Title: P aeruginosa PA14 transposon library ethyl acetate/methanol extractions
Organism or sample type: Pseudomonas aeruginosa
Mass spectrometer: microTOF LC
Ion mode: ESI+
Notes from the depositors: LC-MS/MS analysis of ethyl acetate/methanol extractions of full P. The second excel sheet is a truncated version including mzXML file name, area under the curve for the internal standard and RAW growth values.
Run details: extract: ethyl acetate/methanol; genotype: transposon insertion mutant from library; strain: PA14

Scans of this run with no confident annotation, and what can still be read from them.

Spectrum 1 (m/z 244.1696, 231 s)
100.0729,"5"
130.0649,"4" C9H8N+
133.0476,"5"
145.0556,"5"
146.0584,"4" C9H8NO+ (piece *c1cc(=O)c2ccccc2[nH]1)
158.0683,"8"
159.0666,"58"
160.0725,"9"
172.0775,"18" C11H10NO+ (piece *CCc1cc(=O)c2ccccc2[nH]1)
173.0929,"4"
175.0604,"23"
182.0875,"5"
184.0693,"11"
187.0962,"7"
188.0706,"6"
196.0736,"5"
242.1541,"13"
244.1704,"100" C16H22NO+ precursor
Annotation: [M+H]+ of C16H21NO, probably HHQ, CCCCCCCc1cc(=O)c2ccccc2[nH]1. Likely class: Quinolines and derivatives. Confidence 0.88.
Candidates for C16H21NO [M+H]+, with the chance of each: HHQ, CCCCCCCc1cc(=O)c2ccccc2[nH]1: 0.88 | not listed: 0.12

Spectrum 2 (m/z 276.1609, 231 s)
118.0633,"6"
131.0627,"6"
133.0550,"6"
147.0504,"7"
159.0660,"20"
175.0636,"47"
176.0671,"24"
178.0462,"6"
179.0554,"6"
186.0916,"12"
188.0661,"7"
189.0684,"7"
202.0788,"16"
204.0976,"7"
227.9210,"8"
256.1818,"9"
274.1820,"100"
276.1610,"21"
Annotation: Tentative composition C16H22NO3+. This scan alone may not settle the call. Much of the strong signal is not assigned to this ion.

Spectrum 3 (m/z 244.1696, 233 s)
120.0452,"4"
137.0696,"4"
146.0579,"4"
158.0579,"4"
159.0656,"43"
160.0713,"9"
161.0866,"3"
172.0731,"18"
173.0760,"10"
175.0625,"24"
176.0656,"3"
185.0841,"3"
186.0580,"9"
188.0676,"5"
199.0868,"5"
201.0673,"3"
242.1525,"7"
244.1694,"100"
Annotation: Composition C16H22NO+; not identified further.

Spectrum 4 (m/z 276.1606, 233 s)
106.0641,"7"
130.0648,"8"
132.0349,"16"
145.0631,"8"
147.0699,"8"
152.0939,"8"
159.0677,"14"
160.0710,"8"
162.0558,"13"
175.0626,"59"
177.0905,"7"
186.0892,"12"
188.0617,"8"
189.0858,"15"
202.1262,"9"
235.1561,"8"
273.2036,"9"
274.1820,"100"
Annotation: Tentative composition C16H22NO3+. This scan alone may not settle the call. Much of the strong signal is not assigned to this ion.

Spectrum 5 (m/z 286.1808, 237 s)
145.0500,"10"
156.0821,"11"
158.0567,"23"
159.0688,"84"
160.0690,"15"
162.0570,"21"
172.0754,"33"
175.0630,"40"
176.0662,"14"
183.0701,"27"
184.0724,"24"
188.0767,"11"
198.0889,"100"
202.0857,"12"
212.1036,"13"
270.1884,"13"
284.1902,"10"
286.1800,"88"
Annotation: Composition C18H24NO2+; not identified further. Much of the strong signal is not assigned to this ion.

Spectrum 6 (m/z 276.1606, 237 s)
133.0655,"8" C9H9O+
144.0367,"7"
146.0568,"31"
147.0665,"24"
158.0632,"6"
159.0665,"20"
175.0620,"100"
176.0747,"8"
186.0869,"11"
187.0933,"7"
188.0694,"7" C11H10NO2+ (C5H12O lost)
200.1111,"7"
202.0864,"9" C12H12NO2+ (C4H10O lost)
228.1622,"7"
272.1978,"7"
273.2025,"8"
274.1792,"94"
276.1636,"41"
Annotation: C16H22NO3+; most likely C16H21NO3 as [M+H]+. No structure assigned. This scan alone may not settle the call. Confidence 0.76.
Candidates, with the chance of each: 2-heptyl-1,3-dihydroxyquinolin-4-one, CCCCCCCc1c(O)c(=O)c2ccccc2n1O as [M+H]+: 0.11 | 1-hydroxy-2-(7-hydroxyheptyl)quinolin-1-ium-4-ol, OCCCCCCCc1cc(O)c2ccccc2[n+]1O as [M+H]+: 0.09 | 3-hydroxy-2-(7-hydroxyheptyl)-1H-quinolin-4-one, OCCCCCCCc1nc2ccccc2c(O)c1O as [M+H]+ (in silico): 0.09 | not listed: 0.71

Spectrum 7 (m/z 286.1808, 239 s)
130.0653,"15" C9H8N+
146.0581,"10" C9H8NO+
158.0607,"29" C10H8NO+
159.0668,"49"
162.0538,"19" C9H8NO2+
172.0762,"27" C11H10NO+
174.0569,"9" C10H8NO2+
175.0601,"40"
176.0723,"10" C10H10NO2+
183.0727,"10"
184.0802,"30"
185.0823,"14"
189.0792,"10"
198.0887,"51"
199.1013,"19"
212.1088,"23" C14H14NO+ (C4H10O lost)
284.2003,"10"
286.1785,"100" C18H24NO2+ precursor
Annotation: Composition C18H24NO2+; not identified further. Likely class: Quinolines and derivatives. Confidence 1.00.

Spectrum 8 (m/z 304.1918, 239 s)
95.0499,"11" C6H7O+
145.0637,"7" C10H9O+
146.0557,"10"
159.0631,"21"
173.0766,"9"
175.0576,"28"
176.0722,"19" C10H10NO2+
184.0755,"10"
186.0528,"12"
190.0519,"9" C10H8NO3+
201.0862,"10"
202.0795,"10"
247.1229,"7"
256.1622,"7"
284.1573,"10"
286.1794,"100" C18H24NO2+ (H2O lost)
287.1835,"24"
302.1802,"9"
Annotation: Tentative composition C18H26NO3+. This scan alone may not settle the call. Confidence 0.71.

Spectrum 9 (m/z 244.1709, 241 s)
158.0550,"3"
159.0674,"61"
160.0721,"5"
172.0747,"15" C11H10NO+ (C5H12 lost)
173.0864,"3"
186.0589,"5"
244.1694,"100" C16H22NO+ precursor
Annotation: Tentative composition C16H22NO+. This scan alone may not settle the call. Confidence 0.82.
Candidates for C16H21NO [M+H]+, with the chance of each: HHQ, CCCCCCCc1cc(=O)c2ccccc2[nH]1: 0.09 | 2-(5-methylhexyl)-1H-quinolin-4-one, CC(C)CCCCc1cc(=O)c2ccccc2[nH]1: 0.03 | not listed: 0.88

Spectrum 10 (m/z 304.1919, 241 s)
146.0571,"9"
159.0664,"17"
160.0727,"5"
162.0464,"5"
172.0828,"5"
175.0625,"24"
176.0694,"12" C10H10NO2+
177.0654,"5"
184.0753,"4"
212.1003,"5"
240.1431,"4"
268.1638,"5"
286.1793,"100" C18H24NO2+ (H2O lost)
287.1844,"21"
Annotation: Tentative composition C18H26NO3+. Confidence 0.61.

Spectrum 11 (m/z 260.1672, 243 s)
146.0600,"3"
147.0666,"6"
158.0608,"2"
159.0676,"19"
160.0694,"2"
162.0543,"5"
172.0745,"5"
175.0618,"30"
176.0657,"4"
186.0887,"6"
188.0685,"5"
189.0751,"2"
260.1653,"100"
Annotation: Probably not a sample metabolite as such: calcium adduct ion, CaC15H26N+. Confidence 0.70.

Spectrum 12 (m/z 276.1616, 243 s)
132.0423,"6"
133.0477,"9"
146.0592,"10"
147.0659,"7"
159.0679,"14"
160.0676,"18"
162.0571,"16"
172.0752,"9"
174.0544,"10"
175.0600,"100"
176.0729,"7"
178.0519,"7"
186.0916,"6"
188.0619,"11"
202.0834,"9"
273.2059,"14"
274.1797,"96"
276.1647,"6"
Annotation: Tentative composition C16H22NO3+. This scan alone may not settle the call. Much of the strong signal is not assigned to this ion.

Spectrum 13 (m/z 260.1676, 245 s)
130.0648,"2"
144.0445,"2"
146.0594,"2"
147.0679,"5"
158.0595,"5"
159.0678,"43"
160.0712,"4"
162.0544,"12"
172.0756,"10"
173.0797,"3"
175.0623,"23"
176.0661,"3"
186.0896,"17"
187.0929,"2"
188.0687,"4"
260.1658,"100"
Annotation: Probably not a sample metabolite as such: calcium adduct ion, CaC15H26N+. Confidence 0.70.

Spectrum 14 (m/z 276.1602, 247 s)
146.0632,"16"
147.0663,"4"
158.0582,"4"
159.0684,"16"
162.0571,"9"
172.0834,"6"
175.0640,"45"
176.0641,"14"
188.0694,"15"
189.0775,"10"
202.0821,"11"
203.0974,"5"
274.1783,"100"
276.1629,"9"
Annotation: Tentative composition C16H22NO3+. This scan alone may not settle the call. Much of the strong signal is not assigned to this ion.

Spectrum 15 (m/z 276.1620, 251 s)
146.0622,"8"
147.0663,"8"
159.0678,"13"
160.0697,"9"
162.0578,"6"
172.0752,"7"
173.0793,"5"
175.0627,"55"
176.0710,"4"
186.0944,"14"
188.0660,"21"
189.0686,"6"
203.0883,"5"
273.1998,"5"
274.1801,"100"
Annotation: Tentative composition C16H22NO3+. This scan alone may not settle the call. Much of the strong signal is not assigned to this ion.

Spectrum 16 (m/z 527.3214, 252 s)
212.1342,"5"
260.1727,"6"
261.1643,"6"
270.1835,"100"
271.1870,"12"
272.2021,"12"
357.1794,"6"
358.1931,"5"
381.2611,"5" C20H38NaO5+
527.3159,"11" C26H48NaO9+ precursor
Annotation: [M+Na]+ of C26H48O9; a weak lead is Rha-C10-C10, CCCCCCCC(CC(=O)O)OC(=O)CC(CCCCCCC)OC1OC(C)C(O)C(O)C1O or something close to it. Confidence 0.56.
Candidates for C26H48O9 [M+Na]+, with the chance of each: Rha-C10-C10, CCCCCCCC(CC(=O)O)OC(=O)CC(CCCCCCC)OC1OC(C)C(O)C(O)C1O: 0.56 | not listed: 0.44

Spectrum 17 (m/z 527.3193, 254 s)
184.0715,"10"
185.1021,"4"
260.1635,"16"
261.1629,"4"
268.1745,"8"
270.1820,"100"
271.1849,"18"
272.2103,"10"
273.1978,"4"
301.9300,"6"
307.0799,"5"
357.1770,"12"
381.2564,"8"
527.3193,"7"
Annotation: [M+Na]+ of C26H48O9; a weak lead is Rha-C10-C10, CCCCCCCC(CC(=O)O)OC(=O)CC(CCCCCCC)OC1OC(C)C(O)C(O)C1O or something close to it. Confidence 0.56.
Candidates for C26H48O9 [M+Na]+, with the chance of each: Rha-C10-C10, CCCCCCCC(CC(=O)O)OC(=O)CC(CCCCCCC)OC1OC(C)C(O)C(O)C1O: 0.56 | not listed: 0.44

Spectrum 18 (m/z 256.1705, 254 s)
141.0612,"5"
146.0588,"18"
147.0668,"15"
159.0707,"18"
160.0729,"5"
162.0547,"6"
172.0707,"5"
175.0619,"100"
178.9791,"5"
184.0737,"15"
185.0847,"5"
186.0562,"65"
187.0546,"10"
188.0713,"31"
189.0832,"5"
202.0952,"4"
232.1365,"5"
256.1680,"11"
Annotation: Composition C17H22NO+; not identified further. This scan alone may not settle the call. Much of the strong signal is not assigned to this ion.

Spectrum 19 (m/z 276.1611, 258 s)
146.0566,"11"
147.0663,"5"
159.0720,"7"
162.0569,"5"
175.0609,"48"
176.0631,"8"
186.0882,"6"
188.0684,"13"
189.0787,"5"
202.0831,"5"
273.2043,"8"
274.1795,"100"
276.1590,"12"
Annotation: C16H22NO3+; most likely C16H21NO3 as [M+H]+. No structure assigned. Much of the strong signal is not assigned to this ion.

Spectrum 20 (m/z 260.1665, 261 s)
146.0588,"6" C9H8NO+
147.0661,"11"
174.0545,"2" C10H8NO2+ (C6H14 lost)
175.0629,"43"
176.0652,"6"
186.0551,"11"
187.0563,"3"
188.0702,"9" C11H10NO2+ (C5H12 lost)
189.0762,"2"
258.1479,"6"
260.1649,"100" C16H22NO2+ precursor
Annotation: C16H22NO2+; most likely C16H21NO2 as [M+H]+. No structure assigned. Confidence 0.78.
Candidates for C16H21NO2 [M+H]+, with the chance of each: 2-heptyl-3-hydroxy-4(1H)-Quinolone, CCCCCCCc1nc2ccccc2c(O)c1O: 0.39 | not listed: 0.61

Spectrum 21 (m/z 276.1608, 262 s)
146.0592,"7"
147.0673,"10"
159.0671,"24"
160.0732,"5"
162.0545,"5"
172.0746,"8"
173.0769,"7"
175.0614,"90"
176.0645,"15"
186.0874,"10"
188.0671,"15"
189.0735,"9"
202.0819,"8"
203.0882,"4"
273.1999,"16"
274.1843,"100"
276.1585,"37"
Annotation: Composition C16H22NO3+; not identified further. This scan alone may not settle the call.

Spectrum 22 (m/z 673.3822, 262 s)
234.1996,"6"
258.1454,"44"
259.1391,"8"
260.1618,"100"
261.1646,"26"
270.1715,"10"
315.1033,"14"
327.0184,"5"
333.1191,"5"
357.1875,"5"
381.2520,"20" C18H37O8+
412.0485,"6"
432.6924,"5"
437.1938,"6"
503.2548,"11"
527.3331,"13"
642.4353,"5"
673.3808,"30" C32H58NaO13+ precursor
Annotation: [M+Na]+ of C32H58O13; a weak lead is Rha-Rha-C10-C10, CCCCCCCC(CC(=O)O)OC(=O)CC(CCCCCCC)OC1OC(C)C(O)C(O)C1OC1OC(C)C(O)C(O)C1O or something close to it. This scan alone may not settle the call. Confidence 0.50.
Candidates for C32H58O13 [M+Na]+, with the chance of each: Rha-Rha-C10-C10, CCCCCCCC(CC(=O)O)OC(=O)CC(CCCCCCC)OC1OC(C)C(O)C(O)C1OC1OC(C)C(O)C(O)C1O: 0.50 | CCCCCCCC(CC(=O)O)OC(=O)CC(CCCCCCC)OC1OC(C)C(O)C(OC2OC(C)C(O)C(O)C2O)C1O: 0.04 | CCCCCCCC(CC(=O)O)OC(=O)CC(CCCCCCC)OC1(OC2OC(C)C(O)C(O)C2O)COC(C)C(O)C1O: 0.04 | CCCCCC(C)C(CC(=O)O)OC(=O)CC(OC1OC(C)C(O)C(O)C1OC1OC(C)C(O)C(O)C1O)C(C)CCCCC: 0.03 | not listed: 0.39

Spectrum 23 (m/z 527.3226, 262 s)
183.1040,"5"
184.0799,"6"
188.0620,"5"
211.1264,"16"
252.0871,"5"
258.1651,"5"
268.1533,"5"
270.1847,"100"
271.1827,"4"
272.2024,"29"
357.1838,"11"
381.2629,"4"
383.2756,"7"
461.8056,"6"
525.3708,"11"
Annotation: [M+Na]+ of C26H48O9; a weak lead is Rha-C10-C10, CCCCCCCC(CC(=O)O)OC(=O)CC(CCCCCCC)OC1OC(C)C(O)C(O)C1O or something close to it. This scan alone may not settle the call. Confidence 0.66.
Candidates for C26H48O9 [M+Na]+, with the chance of each: Rha-C10-C10, CCCCCCCC(CC(=O)O)OC(=O)CC(CCCCCCC)OC1OC(C)C(O)C(O)C1O: 0.33 | not listed: 0.67

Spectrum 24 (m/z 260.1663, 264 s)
146.0600,"6" C9H8NO+
147.0682,"13"
175.0615,"56"
176.0653,"7"
186.0545,"19"
187.0566,"3"
188.0711,"10" C11H10NO2+ (C5H12 lost)
189.0745,"5"
258.1498,"10"
260.1646,"100" C16H22NO2+ precursor
Annotation: C16H22NO2+; most likely C16H21NO2 as [M+H]+. No structure assigned. Confidence 0.78.
Candidates for C16H21NO2 [M+H]+, with the chance of each: 2-heptyl-3-hydroxy-4(1H)-Quinolone, CCCCCCCc1nc2ccccc2c(O)c1O: 0.39 | not listed: 0.61

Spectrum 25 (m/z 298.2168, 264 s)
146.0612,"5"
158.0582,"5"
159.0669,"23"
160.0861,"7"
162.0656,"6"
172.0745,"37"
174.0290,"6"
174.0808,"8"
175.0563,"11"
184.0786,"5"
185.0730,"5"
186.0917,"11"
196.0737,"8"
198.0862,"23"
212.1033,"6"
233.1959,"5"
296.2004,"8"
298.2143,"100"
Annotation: C20H28NO+; most likely C20H27NO as [M+H]+. No structure assigned.
